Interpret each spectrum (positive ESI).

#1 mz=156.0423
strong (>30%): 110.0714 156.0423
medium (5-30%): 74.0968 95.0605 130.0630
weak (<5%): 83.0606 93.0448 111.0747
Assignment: Reads as inorganic or metal-containing ion. This scan alone may not settle the call. Confidence 0.78. Elutes at 0.2 min.

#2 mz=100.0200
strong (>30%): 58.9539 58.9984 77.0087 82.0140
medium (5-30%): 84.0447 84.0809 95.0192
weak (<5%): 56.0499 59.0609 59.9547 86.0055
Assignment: Not annotated. Elutes at 0.2 min.

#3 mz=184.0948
strong (>30%): 125.0211 [C4H6NaO3+ loss of C3H9N]
medium (5-30%): 86.0967 [C5H12N+ loss of C2H3NaO3] 125.0004 125.0711 184.0943 [C7H15NNaO3+ precursor]
weak (<5%): 60.0813 167.0818
Assignment: [M+Na]+ of C7H15NO3; best candidate, uncertain: Carnitine, C[N+](C)(C)CC(O)CC(=O)O. Confidence 0.64. Elutes at 0.2 min.
Chance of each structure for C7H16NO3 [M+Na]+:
Carnitine, C[N+](C)(C)CC(O)CC(=O)O (0.64)
other (0.36)

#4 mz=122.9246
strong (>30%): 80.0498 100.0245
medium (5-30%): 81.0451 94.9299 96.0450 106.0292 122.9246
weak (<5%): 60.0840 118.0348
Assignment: Losses from the precursor: CO to 94.9299. Elutes at 0.2 min.

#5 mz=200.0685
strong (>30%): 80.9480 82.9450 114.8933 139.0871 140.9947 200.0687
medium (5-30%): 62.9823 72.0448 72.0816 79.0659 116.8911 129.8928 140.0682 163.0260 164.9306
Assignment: Tentative composition C7H15KNO3+. Another ion of the same compound would help confirm this. Elutes at 0.3 min.

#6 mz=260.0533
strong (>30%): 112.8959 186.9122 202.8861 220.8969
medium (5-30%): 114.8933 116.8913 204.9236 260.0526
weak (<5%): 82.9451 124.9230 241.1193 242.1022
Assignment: Reads as inorganic or metal-containing ion. Confidence 0.80. Elutes at 0.3 min.

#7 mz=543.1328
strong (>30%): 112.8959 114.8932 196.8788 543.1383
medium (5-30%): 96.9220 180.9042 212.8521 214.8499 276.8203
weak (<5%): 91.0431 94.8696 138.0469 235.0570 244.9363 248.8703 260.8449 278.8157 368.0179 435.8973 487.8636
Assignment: Composition C21H28NaO15+; not identified further. This scan alone may not settle the call. Some main peaks are unassigned, so the spectrum may be mixed. Elutes at 0.3 min.

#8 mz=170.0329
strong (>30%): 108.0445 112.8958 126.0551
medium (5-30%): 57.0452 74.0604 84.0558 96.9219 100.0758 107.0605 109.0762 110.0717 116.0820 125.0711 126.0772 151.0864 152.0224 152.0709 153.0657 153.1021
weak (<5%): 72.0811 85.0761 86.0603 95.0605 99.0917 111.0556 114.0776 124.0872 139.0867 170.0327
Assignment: Losses from the precursor: H2O to 152.0224. By mass alone: 57.0452 C2H5N2+. Elutes at 0.3 min.

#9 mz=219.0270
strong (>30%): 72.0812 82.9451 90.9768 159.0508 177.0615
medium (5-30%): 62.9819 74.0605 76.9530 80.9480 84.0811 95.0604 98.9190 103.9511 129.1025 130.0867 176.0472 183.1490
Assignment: By mass alone: 74.0605 C3H8NO+. Elutes at 0.3 min.

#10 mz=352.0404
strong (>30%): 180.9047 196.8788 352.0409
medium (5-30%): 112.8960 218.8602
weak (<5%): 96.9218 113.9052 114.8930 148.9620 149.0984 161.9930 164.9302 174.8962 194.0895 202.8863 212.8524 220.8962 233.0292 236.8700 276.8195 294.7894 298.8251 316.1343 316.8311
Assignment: Reads as inorganic or metal-containing ion. Confidence 0.65. Elutes at 0.3 min.

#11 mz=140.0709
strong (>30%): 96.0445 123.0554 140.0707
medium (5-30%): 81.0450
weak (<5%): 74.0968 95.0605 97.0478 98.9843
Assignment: By mass alone: 96.0445 C5H6NO+, 95.0605 C5H7N2+, 81.0450 C4H5N2+. Elutes at 0.3 min.

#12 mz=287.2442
strong (>30%): 100.0758 [C5H10NO+ from *CCCNC(C)=O] 171.1494 [C9H19N2O+ from *CCCCNCCCNC(C)=O]
medium (5-30%): 96.9219 112.8958 156.0655 287.2442 [C14H31N4O2+ precursor]
weak (<5%): 72.0448 72.0812 101.0793 172.1526 212.8518 269.1139 269.2341
Assignment: Likely N1,N12-Diacetylspermine, CC(=O)NCCCNCCCCNCCCNC(C)=O (C14H30N4O2, [M+H]+). Confidence 0.71. Elutes at 0.3 min.
Chance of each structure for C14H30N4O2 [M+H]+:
N1,N12-Diacetylspermine, CC(=O)NCCCNCCCCNCCCNC(C)=O (0.71)
other (0.29)

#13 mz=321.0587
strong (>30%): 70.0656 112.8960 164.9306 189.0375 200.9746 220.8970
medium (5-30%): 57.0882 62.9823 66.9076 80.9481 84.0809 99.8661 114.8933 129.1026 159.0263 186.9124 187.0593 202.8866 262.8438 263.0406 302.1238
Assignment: Reads as inorganic or metal-containing ion. This scan alone may not settle the call. Confidence 0.77. Elutes at 0.3 min.

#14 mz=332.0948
strong (>30%): 314.0846 [C11H17NNaO8+ loss of H2O] 332.0961 [C11H19NNaO9+ precursor]
medium (5-30%): 70.0655 [C4H8N+] 84.0447 [C4H6NO+] 84.0809 [C5H10N+] 110.0714 116.0706 [C5H10NO2+] 129.1026 143.0315 [C4H8NaO4+] 151.0481 152.0322 [C5H7NNaO3+] 164.9310 169.0586 176.0322 210.0736 [C8H13NNaO4+] 211.0577 [C8H12NaO5+] 226.0687 [C8H13NNaO5+] 228.0845 [C8H15NNaO5+] 234.0742 236.0535 252.0850 [C10H15NNaO5+ loss of CH4O4] 272.0742 [C9H15NNaO7+ loss of C2H4O2] 296.0735 314.1290 315.0888
weak (<5%): 60.0449 105.0660 142.9483 158.0581 192.0640 254.0640 270.0951 298.0685
Assignment: [M+Na]+ of C11H19NO9; a weak lead is CC(=O)NC1CC(O)(C(=O)O)OC(C(O)C(O)CO)C1O or something close to it. Confidence 0.51. Elutes at 0.3 min.
Chance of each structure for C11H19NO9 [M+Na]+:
N-acetylneuraminate, CC(=O)NC1C(O)CC(O)(C(=O)O)OC1C(O)C(O)CO (0.28)
CC(=O)NC(O)(CC(=O)C(=O)O)CC(O)C(O)C(O)CO (0.08)
CC(=O)N(O)C1C(O)CC(O)(C(=O)O)OC1CC(O)CO (0.07)
CC(=O)NC1CC(O)(C(=O)O)OC(C(O)C(O)CO)C1O (0.07)
other (0.50)

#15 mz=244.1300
strong (>30%): 70.0655 [C4H8N+] 84.0810 [C5H10N+] 116.0707 [C5H10NO2+] 147.0766 [C5H11N2O3+ loss of C5H7NO] 226.1194 [C10H16N3O3+ loss of H2O] 227.1028 [C10H15N2O4+ loss of NH3]
medium (5-30%): 83.0606 [C4H7N2+] 84.0446 [C4H6NO+] 100.0758 [C5H10NO+] 129.0659 [C5H9N2O2+] 129.1024 [C6H13N2O+] 130.0500 [C5H8NO3+] 181.0971 [C9H13N2O2+ loss of CH5NO2] 209.0919 [C10H13N2O3+ loss of H2O + NH3] 244.1307 [C10H18N3O4+ precursor]
weak (<5%): 71.0688 81.0338 101.0712 101.1075 [C5H13N2+] 110.0716 112.0758 114.0917 115.0868 125.0238 128.0708 147.1130 185.0924 225.1235 228.1056
Assignment: [M+H]+ of C10H17N3O4; a weak lead is glutaminylproline, NC(=O)CCC(N)C(=O)N1CCCC1C(=O)O or something close to it. Class: Carboxylic acids and derivatives. Confidence 0.58. Elutes at 0.3 min.
Chance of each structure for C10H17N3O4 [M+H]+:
glutaminylproline, NC(=O)CCC(N)C(=O)N1CCCC1C(=O)O (0.58)
other (0.42)

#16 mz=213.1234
strong (>30%): 70.0655 [C4H8N+] 213.1236 [C10H17N2O3+ precursor]
medium (5-30%): 116.0707 [C5H10NO2+ loss of C5H7NO]
weak (<5%): 71.0688
Assignment: [M+H]+ of C10H16N2O3; probably Pro-Pro, O=C(O)C1CCCN1C(=O)C1CCCN1 or a near isomer. Confidence 0.74. Elutes at 0.3 min.
Chance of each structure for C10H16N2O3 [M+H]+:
Pro-Pro, O=C(O)C1CCCN1C(=O)C1CCCN1 (0.74)
other (0.26)

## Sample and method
Organism: Homo sapiens
Instrument: Q Exactive
Sample: extract: 80% methanol; time: 12:00 h; material: saliva
Title: SEED - Saliva Dataset
